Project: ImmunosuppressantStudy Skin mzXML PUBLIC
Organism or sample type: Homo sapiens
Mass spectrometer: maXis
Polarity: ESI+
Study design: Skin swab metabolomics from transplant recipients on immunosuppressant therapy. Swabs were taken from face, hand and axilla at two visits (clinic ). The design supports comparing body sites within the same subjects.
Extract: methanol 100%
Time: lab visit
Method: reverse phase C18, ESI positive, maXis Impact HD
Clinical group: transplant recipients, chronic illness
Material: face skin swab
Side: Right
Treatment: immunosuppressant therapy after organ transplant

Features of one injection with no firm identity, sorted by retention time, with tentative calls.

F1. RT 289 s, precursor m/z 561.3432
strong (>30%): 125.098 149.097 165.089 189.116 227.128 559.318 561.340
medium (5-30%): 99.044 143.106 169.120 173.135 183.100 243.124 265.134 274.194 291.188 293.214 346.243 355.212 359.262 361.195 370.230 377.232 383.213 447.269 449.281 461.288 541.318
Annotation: By mass alone: 149.097 C10H13O+. No confident formula. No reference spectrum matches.

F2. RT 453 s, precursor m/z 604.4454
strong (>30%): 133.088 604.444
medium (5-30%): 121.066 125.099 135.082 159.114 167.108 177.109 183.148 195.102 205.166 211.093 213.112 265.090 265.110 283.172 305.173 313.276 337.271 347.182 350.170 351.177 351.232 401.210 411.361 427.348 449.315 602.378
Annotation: By mass alone: 121.066 C8H9O+. No confident formula. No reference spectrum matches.

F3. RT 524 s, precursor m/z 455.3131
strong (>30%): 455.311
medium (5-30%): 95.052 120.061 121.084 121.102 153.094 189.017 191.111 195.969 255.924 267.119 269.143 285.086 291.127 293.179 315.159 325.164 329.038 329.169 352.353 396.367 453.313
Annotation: The ion is C27H44NaO4+. Another ion of the same compound would help confirm this.

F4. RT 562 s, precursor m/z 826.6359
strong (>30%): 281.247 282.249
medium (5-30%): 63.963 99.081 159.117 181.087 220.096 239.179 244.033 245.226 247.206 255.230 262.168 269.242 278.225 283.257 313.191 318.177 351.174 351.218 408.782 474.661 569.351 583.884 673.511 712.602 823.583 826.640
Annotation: By mass alone: 159.117 C12H15+, 99.081 C6H11O+. No confident formula. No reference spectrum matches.
